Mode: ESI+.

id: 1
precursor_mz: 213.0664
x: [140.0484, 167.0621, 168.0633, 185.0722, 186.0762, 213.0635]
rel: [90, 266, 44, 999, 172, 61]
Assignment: Likely formula C12H8N2O2 ([M+H]+, ion C12H9N2O2+). A better scan would help confirm this. It comes off at 2.5 min.
Fragment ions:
  140.0484 C10H6N+
  185.0722 C11H9N2O+
  213.0635 precursor
Possible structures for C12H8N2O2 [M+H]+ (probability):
  9H-beta-carboline-3-carboxylic acid, O=C(O)c1cc2c3ccccc3nc-2c[nH]1 (11%)
  9H-pyrido[3,4-b]indole-3-carboxylic acid, O=C(O)c1cc2c(cn1)[nH]c1ccccc12 (4%)
  other (85%)

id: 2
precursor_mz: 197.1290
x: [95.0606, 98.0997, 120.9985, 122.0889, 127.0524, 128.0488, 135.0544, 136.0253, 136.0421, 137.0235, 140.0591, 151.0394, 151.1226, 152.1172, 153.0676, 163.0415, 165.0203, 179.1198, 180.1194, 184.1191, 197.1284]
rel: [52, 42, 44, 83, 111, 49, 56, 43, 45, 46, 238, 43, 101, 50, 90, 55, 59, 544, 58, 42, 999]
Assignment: The ion is C10H17N2O2+. A better scan would help confirm this. It comes off at 2.2 min.

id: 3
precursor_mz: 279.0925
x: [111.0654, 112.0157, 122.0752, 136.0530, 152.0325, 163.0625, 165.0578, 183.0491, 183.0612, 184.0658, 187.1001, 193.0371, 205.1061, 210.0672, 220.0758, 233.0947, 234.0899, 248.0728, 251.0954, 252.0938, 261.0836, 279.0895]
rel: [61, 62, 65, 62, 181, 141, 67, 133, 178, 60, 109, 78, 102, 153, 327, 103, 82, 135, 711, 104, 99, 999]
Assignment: Precursor loses H2O to 261.0836. Fragments with one fitting formula: 111.0654 C4H7N4+. It comes off at 0.6 min.

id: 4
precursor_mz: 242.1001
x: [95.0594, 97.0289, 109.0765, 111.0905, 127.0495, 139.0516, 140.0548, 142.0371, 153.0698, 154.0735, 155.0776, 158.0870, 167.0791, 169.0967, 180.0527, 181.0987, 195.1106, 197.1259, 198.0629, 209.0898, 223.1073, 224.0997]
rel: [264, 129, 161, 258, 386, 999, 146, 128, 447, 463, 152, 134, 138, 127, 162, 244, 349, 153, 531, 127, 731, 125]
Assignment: Fragments with one fitting formula: 109.0765 C6H9N2+. It comes off at 0.6 min.

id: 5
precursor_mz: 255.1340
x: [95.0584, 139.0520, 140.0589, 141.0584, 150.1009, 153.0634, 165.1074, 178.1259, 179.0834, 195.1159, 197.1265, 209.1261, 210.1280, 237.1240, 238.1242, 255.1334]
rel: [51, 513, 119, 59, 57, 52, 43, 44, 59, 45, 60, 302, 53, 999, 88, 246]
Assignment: Likely formula C12H18N2O4 ([M+H]+, ion C12H19N2O4+). A better scan would help confirm this. It comes off at 1.2 min.
Fragment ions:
  237.1240 C12H17N2O3+
  255.1334 precursor

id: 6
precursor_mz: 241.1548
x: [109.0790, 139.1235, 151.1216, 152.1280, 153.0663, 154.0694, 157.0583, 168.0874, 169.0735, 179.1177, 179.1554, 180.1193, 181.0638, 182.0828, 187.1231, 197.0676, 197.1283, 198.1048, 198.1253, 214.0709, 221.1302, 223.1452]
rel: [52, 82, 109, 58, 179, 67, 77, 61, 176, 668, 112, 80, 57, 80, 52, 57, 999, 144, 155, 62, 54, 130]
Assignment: Best ion formula, uncertain: C12H21N2O3+. It comes off at 2.7 min.
Fragment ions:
  139.1235 C8H15N2+
  151.1216 C9H15N2+
  153.0663 C7H9N2O2+
  179.1177 C10H15N2O+
  179.1554 C11H19N2+
  182.0828 C9H12NO3+
  187.1231 C12H15N2+
  197.1283 C10H17N2O2+
  223.1452 C12H19N2O2+

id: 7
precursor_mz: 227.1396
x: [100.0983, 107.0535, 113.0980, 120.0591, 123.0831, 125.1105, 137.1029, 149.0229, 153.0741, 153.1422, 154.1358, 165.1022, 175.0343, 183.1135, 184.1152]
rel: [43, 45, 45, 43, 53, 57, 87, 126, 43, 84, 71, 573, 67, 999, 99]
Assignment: Best ion formula, uncertain: C11H19N2O3+. A better scan would help confirm this. It comes off at 1.6 min.
Fragment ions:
  165.1022 C9H13N2O+
  183.1135 C9H15N2O2+

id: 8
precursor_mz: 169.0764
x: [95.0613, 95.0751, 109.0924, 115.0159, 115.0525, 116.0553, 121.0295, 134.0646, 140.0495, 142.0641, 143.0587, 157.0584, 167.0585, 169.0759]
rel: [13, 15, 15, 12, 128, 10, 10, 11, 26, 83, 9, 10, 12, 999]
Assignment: The ion is C11H9N2+. A better scan would help confirm this. It comes off at 2.5 min.

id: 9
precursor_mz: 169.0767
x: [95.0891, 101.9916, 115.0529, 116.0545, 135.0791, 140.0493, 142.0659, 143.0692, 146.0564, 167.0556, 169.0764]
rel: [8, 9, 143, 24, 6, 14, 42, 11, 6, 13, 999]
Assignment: [M+H]+ of C11H8N2; best candidate, uncertain: Norharman, c1ccc2c(c1)[nH]c1cnccc12. Likely class: Indoles and derivatives. A better scan would help confirm this. It comes off at 2.5 min.
Fragment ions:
  115.0529 C9H7+
  140.0493 C10H6N+
  142.0659 C10H8N+
  169.0764 precursor
Possible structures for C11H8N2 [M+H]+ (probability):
  Norharman, c1ccc2c(c1)[nH]c1cnccc12 (58%)
  Carboline, c1ccc2c(c1)[nH]c1ncccc12 (4%)
  other (38%)

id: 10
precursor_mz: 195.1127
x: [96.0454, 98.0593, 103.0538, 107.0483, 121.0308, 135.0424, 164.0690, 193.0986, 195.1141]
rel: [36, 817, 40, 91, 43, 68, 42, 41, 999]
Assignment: Best ion formula, uncertain: C10H15N2O2+. This spectrum alone may not be enough to confirm it. It comes off at 1.0 min.
Fragment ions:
  96.0454 C5H6NO+
  98.0593 C5H8NO+
  103.0538 C8H7+
  107.0483 C7H7O+
  195.1141 precursor

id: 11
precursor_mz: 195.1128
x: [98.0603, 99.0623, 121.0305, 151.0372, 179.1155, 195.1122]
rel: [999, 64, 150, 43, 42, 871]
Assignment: The ion is C10H15N2O2+. A better scan would help confirm this. It comes off at 1.0 min.
Fragment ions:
  98.0603 C5H8NO+
  195.1122 precursor

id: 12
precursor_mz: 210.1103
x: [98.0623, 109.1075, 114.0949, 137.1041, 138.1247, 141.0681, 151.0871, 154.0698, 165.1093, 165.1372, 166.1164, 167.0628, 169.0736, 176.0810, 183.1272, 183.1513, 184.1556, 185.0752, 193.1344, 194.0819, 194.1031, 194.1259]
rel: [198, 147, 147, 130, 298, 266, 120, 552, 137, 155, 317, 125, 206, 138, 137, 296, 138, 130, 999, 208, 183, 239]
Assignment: Best ion formula, uncertain: C11H16NO3+. A better scan would help confirm this. Some main peaks are unassigned, so the spectrum may be mixed. It comes off at 2.8 min.

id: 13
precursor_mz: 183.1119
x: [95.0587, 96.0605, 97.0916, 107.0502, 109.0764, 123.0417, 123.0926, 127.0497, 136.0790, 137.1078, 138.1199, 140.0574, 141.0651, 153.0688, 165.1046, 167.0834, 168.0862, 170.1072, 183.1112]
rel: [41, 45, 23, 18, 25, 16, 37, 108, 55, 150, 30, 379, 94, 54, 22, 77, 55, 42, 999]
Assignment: Likely formula C9H14N2O2 ([M+H]+, ion C9H15N2O2+). It comes off at 0.7 min.
Fragment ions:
  107.0502 C7H7O+
  109.0764 C6H9N2+
  123.0926 C7H11N2+
  127.0497 C5H7N2O2+
  137.1078 C8H13N2+
  141.0651 C6H9N2O2+
  183.1112 precursor

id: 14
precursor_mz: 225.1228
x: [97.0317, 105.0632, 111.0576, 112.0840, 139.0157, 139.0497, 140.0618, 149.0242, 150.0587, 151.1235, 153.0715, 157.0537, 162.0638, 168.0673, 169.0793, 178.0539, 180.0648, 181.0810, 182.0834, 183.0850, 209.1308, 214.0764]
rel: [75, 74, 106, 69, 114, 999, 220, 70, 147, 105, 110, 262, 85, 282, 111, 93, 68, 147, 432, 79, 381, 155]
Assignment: Best ion formula, uncertain: C11H17N2O3+. It comes off at 2.4 min.

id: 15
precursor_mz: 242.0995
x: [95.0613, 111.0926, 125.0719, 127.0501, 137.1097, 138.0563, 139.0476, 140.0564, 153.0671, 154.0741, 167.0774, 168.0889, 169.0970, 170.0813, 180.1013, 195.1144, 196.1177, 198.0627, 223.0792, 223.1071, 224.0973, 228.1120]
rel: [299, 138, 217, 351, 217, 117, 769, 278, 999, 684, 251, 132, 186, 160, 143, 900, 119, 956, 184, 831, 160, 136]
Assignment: Not annotated. It comes off at 0.7 min.

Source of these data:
Source given for the study: animalia
Acquired on: maXis
Preparation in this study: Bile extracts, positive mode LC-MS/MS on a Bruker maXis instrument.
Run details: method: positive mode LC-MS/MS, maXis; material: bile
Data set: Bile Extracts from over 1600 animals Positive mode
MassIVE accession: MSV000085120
